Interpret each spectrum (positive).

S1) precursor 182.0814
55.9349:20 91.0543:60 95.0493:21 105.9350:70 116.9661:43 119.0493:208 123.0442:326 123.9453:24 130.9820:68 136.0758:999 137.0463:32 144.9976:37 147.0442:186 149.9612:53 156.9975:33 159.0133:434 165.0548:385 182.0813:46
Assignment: [M+H]+ of C9H11NO3, probably Tyrosine, NC(Cc1ccc(O)cc1)C(=O)O. Estimated probability 0.87. RT = 52 s.
Candidates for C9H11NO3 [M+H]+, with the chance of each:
  Tyrosine, NC(Cc1ccc(O)cc1)C(=O)O: 87%
  none of these: 13%
Peak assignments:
  m/z 182.0813 C9H12NO3+ (precursor)
  m/z 165.0548 C9H9O3+
  m/z 147.0442 C9H7O2+
  m/z 136.0758 C8H10NO+ tyrosine immonium
  m/z 123.0442 C7H7O2+
  m/z 119.0493 C8H7O+
  m/z 91.0543 C7H7+ benzyl/tropylium

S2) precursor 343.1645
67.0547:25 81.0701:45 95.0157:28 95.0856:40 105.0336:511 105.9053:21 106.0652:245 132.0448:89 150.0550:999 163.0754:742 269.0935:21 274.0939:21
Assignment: Best ion formula, uncertain: C19H23N2O4+. Estimated probability 0.52. RT = 670 s.
Peak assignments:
  m/z 163.0754 C10H11O2+
  m/z 150.0550 C8H8NO2+
  m/z 132.0448 C8H6NO+
  m/z 106.0652 C7H8N+
  m/z 105.0336 C7H5O+
  m/z 95.0856 C7H11+
  m/z 81.0701 C6H9+

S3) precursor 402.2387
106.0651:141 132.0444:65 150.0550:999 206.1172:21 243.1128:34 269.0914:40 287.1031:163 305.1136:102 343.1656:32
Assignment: C22H32N3O4+; most likely C22H28N2O4 as [M+NH4]+. No structure assigned. Likely class: Benzene and substituted derivatives. Estimated probability 0.83. RT = 671 s.
Candidates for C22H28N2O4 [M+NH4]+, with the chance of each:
  CC(C)OC(=O)Nc1ccc(Cc2ccc(NC(=O)OC(C)(C)C)cc2)cc1 (in silico): 17%
  none of these: 83%
Peak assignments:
  m/z 287.1031 C15H15N2O4+
  m/z 150.0550 C8H8NO2+
  m/z 132.0444 C8H6NO+
  m/z 106.0651 C7H8N+

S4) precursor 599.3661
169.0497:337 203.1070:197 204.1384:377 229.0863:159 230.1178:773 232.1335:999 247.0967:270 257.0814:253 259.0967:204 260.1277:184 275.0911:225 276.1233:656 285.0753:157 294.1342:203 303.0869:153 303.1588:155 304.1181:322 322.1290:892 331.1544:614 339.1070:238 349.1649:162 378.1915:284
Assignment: Low-mass fragments fit 169.0497 C8H9O4+. RT = 717 s

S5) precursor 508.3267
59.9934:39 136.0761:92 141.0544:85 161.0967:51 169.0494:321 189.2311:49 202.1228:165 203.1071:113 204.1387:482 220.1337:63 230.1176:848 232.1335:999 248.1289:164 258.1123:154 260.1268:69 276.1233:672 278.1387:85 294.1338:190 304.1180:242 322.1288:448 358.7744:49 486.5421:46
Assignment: Best ion formula, uncertain: C28H46NO7+. Estimated probability 0.60. RT = 719 s.
Peak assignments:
  m/z 322.1288 C16H20NO6+
  m/z 294.1338 C15H20NO5+
  m/z 278.1387 C15H20NO4+
  m/z 276.1233 C15H18NO4+
  m/z 258.1123 C15H16NO3+
  m/z 248.1289 C14H18NO3+
  m/z 232.1335 C14H18NO2+
  m/z 230.1176 C14H16NO2+
  m/z 220.1337 C13H18NO2+
  m/z 204.1387 C13H18NO+
  m/z 203.1071 C13H15O2+
  m/z 202.1228 C13H16NO+
  m/z 169.0494 C8H9O4+
  m/z 161.0967 C11H13O+
  m/z 141.0544 C7H9O3+
  m/z 136.0761 C8H10NO+

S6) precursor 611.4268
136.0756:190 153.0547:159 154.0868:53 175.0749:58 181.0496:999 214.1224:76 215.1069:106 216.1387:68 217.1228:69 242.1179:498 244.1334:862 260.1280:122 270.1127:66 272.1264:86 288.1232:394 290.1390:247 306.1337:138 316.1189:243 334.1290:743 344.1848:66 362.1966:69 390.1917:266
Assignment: Low-mass fragments fit 154.0868 C8H12NO2+, 153.0547 C8H9O3+, 136.0756 C8H10NO+. RT = 724 s

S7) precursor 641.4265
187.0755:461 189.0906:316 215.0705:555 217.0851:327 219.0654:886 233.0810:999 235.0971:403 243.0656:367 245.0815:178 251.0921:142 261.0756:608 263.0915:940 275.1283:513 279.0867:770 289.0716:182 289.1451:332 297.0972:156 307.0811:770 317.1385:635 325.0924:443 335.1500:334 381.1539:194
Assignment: No annotation. RT = 742 s

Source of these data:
Acquired on: Q Exactive
Preparation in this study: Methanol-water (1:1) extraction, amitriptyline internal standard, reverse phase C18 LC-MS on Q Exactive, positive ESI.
Treatment: IQ
Extract: methanol-water (1:1)
Setting: anaerobic
Time: 6 h
Medium: diluted BHI
Method: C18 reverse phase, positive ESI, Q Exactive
Run type: medium control
Dataset: Bacteroides thetaiotaomicron
